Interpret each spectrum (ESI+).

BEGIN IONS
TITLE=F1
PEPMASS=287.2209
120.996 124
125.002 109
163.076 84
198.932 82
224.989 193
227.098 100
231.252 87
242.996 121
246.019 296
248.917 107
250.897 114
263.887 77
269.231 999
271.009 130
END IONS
Best ion formula, uncertain: C16H31O4+. A better scan would help confirm this. Much of the strong signal is not assigned to this ion. It comes off at 12.9 min. CE 35.

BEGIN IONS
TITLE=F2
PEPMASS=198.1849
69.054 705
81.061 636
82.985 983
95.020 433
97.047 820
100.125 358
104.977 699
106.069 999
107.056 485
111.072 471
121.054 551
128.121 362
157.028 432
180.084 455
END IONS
Best ion formula, uncertain: C12H24NO+. Much of the strong signal is not assigned to this ion. It comes off at 12.9 min. CE 35.

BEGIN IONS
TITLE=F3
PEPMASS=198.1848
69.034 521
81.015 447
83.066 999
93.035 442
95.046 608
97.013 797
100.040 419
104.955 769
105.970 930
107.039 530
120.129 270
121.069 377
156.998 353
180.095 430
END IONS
Low-mass fragments fit 69.034 C4H5O+. No confident formula. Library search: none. The spectrum may be mixed. It comes off at 13.3 min. CE 35.

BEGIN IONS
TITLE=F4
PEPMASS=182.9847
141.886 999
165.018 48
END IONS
Reads as inorganic or metal-containing ion. It comes off at 13.4 min. CE 35.

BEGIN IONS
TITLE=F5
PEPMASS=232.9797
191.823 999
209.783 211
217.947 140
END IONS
Reads as inorganic or metal-containing ion. A better scan would help confirm this. It comes off at 13.5 min. CE 35.

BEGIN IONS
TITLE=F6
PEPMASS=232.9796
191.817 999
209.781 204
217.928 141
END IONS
Reads as inorganic or metal-containing ion. It comes off at 13.5 min. CE 35.

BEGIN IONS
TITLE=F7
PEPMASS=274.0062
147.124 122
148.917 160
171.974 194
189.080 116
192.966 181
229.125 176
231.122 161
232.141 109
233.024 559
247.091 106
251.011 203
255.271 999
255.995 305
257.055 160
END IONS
Neutral losses: H2O to 255.995. No confident formula. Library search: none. It comes off at 13.6 min. CE 35.

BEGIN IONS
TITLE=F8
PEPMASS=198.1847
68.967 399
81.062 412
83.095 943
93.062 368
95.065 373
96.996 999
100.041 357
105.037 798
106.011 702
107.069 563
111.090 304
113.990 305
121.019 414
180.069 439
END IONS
Best ion formula, uncertain: C12H24NO+. A better scan would help confirm this. Much of the strong signal is not assigned to this ion. It comes off at 13.7 min. CE 35.

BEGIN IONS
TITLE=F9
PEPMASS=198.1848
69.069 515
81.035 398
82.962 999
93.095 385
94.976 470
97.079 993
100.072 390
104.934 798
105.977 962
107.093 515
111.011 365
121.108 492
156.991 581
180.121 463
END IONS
Best ion formula, uncertain: C12H24NO+. Much of the strong signal is not assigned to this ion. It comes off at 13.8 min. CE 35.

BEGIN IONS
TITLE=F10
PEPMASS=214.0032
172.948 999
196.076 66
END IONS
Reads as inorganic or metal-containing ion. It comes off at 13.8 min. CE 35.

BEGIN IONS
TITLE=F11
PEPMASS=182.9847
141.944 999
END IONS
Reads as inorganic or metal-containing ion. A better scan would help confirm this. It comes off at 14.0 min. CE 35.

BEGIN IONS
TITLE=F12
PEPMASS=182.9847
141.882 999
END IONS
Reads as inorganic or metal-containing ion. It comes off at 14.0 min. CE 35.

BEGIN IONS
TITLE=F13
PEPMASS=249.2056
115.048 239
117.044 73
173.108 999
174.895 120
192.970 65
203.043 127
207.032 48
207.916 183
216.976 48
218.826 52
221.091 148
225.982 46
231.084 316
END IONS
No confident formula. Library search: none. It comes off at 14.1 min. CE 35.

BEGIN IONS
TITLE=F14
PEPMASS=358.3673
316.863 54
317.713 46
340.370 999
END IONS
Best ion formula, uncertain: C22H48NO2+. Much of the strong signal is not assigned to this ion. It comes off at 14.1 min. CE 35.

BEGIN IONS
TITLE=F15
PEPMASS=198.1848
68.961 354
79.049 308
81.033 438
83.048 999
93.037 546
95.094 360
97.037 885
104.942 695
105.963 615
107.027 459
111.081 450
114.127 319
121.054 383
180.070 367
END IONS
Best ion formula, uncertain: C12H24NO+. Much of the strong signal is not assigned to this ion. It comes off at 14.2 min. CE 35.

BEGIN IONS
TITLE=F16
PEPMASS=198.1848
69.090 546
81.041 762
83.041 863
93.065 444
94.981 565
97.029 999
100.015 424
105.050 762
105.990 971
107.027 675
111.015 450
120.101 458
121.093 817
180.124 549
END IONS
Best ion formula, uncertain: C12H24NO+. Much of the strong signal is not assigned to this ion. It comes off at 14.2 min. CE 35.

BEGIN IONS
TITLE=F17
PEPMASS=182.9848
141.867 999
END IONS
Reads as inorganic or metal-containing ion. A better scan would help confirm this. It comes off at 14.4 min. CE 35.

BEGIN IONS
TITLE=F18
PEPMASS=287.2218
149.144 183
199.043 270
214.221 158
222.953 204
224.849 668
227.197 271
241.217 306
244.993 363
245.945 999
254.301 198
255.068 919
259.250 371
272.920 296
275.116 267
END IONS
Best ion formula, uncertain: C16H31O4+. Much of the strong signal is not assigned to this ion. It comes off at 14.4 min. CE 35.

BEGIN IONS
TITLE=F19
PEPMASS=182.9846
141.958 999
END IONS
Reads as inorganic or metal-containing ion. A better scan would help confirm this. It comes off at 14.4 min. CE 35.

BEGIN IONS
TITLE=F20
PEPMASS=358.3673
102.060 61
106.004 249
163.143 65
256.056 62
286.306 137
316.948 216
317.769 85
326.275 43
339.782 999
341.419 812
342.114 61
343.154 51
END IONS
Best ion formula, uncertain: C22H48NO2+. Much of the strong signal is not assigned to this ion. It comes off at 14.5 min. CE 35.

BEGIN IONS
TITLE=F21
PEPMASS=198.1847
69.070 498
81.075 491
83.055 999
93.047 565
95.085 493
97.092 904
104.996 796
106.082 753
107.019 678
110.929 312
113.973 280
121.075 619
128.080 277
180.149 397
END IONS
Low-mass fragments fit 95.085 C7H11+, 69.070 C5H9+. No confident formula. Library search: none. The spectrum may be mixed. It comes off at 14.5 min. CE 35.

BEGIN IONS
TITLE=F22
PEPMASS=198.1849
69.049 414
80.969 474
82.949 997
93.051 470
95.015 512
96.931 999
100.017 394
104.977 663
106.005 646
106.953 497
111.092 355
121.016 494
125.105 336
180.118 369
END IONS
Best ion formula, uncertain: C12H24NO+. Much of the strong signal is not assigned to this ion. It comes off at 14.6 min. CE 35.

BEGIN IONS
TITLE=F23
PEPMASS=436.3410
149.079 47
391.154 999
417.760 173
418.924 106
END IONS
Best ion formula, uncertain: C26H46NO4+. A better scan would help confirm this. Much of the strong signal is not assigned to this ion. It comes off at 14.6 min. CE 35.

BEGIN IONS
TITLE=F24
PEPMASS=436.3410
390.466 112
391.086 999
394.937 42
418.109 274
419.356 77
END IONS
Best ion formula, uncertain: C26H46NO4+. A better scan would help confirm this. Much of the strong signal is not assigned to this ion. It comes off at 14.6 min. CE 35.

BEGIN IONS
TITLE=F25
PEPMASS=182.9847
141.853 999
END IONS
Reads as inorganic or metal-containing ion. The spectrum may be mixed. It comes off at 14.8 min. CE 35.

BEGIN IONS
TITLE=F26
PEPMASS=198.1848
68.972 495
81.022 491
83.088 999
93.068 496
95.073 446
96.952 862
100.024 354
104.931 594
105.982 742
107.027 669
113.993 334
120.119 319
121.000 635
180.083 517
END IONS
No confident formula. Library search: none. It comes off at 15.0 min. CE 35.

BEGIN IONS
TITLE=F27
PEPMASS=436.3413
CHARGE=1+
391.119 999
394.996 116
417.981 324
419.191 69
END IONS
Best ion formula, uncertain: C26H46NO4+. A better scan would help confirm this. Much of the strong signal is not assigned to this ion. It comes off at 15.0 min. CE 35.

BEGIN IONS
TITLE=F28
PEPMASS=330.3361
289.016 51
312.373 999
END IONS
Best ion formula, uncertain: C20H44NO2+. Much of the strong signal is not assigned to this ion. It comes off at 15.0 min. CE 35.

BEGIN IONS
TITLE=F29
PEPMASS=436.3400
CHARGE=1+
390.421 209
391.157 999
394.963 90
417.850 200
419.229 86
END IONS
Best ion formula, uncertain: C26H46NO4+. A better scan would help confirm this. Much of the strong signal is not assigned to this ion. It comes off at 15.1 min. CE 35.

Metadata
MS platform: LTQ-FT (Thermo Fisher Scientific)
Sample: blank or medium control
Project: LC-MS analysis of parsley
Repository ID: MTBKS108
